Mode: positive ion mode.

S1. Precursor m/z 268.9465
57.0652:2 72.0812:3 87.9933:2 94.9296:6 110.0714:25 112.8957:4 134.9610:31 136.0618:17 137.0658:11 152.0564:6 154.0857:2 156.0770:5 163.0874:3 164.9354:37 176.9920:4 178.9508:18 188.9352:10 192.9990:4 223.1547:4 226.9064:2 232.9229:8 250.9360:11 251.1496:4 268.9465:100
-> Likely inorganic or metal-containing ion. Elutes at 47 s.

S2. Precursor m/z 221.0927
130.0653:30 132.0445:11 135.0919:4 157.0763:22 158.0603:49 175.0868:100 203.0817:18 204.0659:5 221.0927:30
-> [M+H]+ of C11H12N2O3; best candidate, uncertain: Oxindolylalanine, NC(CC1C(=O)Nc2ccccc21)C(=O)O. Elutes at 54 s.
Peak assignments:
m/z 130.0653 C9H8N+ (C2H5NO3 lost)
m/z 132.0445 C8H6NO+ (C3H7NO2 lost)
m/z 135.0919 C8H11N2+ (C3H2O3 lost)
m/z 157.0763 C10H9N2+ (CH2O2 + H2O lost)
m/z 158.0603 C10H8NO+ (CH5NO2 lost)
m/z 175.0868 C10H11N2O+ (CH2O2 lost)
m/z 203.0817 C11H11N2O2+ (H2O lost)
m/z 204.0659 C11H10NO3+ (NH3 lost)
m/z 221.0927 precursor
Structure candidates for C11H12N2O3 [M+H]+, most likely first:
Oxindolylalanine, NC(CC1C(=O)Nc2ccccc21)C(=O)O 64%
O=C(O)C1CC2c3ccccc3NOC2N1 4%
2-(3-amino-2-oxo-3,4-dihydro-1H-quinolin-4-yl)acetic acid, NC1C(=O)Nc2ccccc2C1CC(=O)O 4%
O=C(O)C1CC2(O)c3ccccc3NC2N1 3%
none of these 25%

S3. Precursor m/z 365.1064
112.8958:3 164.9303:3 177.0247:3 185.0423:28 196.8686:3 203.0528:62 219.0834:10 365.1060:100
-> C12H22NaO11+; most likely C12H22O11 as [M+Na]+. No structure assigned. Elutes at 37 s.
Peak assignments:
m/z 185.0423 C6H10NaO5+
m/z 203.0528 C6H12NaO6+
m/z 219.0834 C7H16NaO6+
m/z 365.1060 precursor

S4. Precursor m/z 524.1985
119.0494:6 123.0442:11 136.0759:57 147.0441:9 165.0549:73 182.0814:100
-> Formula candidates: C21H34NO14+ (100% of fragment height). Under C21H34NO14+: assigned ions: 182.0814 C9H12NO3+, 165.0549 C9H9O3+, 147.0441 C9H7O2+, 123.0442 C7H7O2+, 119.0494 C8H7O+. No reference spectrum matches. Elutes at 52 s.

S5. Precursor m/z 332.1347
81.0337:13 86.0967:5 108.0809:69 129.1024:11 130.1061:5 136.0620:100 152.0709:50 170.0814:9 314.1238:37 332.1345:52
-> Ion formula C14H22NO8+; adduct and structure open. Elutes at 51 s.
Peak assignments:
m/z 81.0337 C5H5O+
m/z 86.0967 C5H12N+
m/z 108.0809 C7H10N+
m/z 152.0709 C8H10NO2+
m/z 170.0814 C8H12NO3+
m/z 314.1238 C14H20NO7+ (H2O lost)
m/z 332.1345 precursor

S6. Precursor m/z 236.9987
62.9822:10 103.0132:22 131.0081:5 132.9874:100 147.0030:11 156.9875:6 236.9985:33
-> Likely inorganic or metal-containing ion. This scan alone may not settle the call. Elutes at 40 s.

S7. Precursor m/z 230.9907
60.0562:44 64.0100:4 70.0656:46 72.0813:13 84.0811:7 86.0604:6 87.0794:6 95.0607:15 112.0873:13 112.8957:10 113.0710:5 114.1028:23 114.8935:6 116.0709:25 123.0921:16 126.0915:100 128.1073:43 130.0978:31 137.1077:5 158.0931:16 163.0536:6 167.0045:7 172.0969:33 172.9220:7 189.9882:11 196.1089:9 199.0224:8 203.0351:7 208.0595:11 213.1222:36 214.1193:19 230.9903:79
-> No confident formula. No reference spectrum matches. Elutes at 40 s.

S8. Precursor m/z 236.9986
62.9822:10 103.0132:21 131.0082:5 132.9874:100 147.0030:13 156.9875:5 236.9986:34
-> Likely inorganic or metal-containing ion. This scan alone may not settle the call. Elutes at 45 s.

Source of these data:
Acquired on: Q Exactive
Method: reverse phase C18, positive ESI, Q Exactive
Extract: methanol-water 1:1
Material: Fries
Project: Burger ingredients common human diet
Tags: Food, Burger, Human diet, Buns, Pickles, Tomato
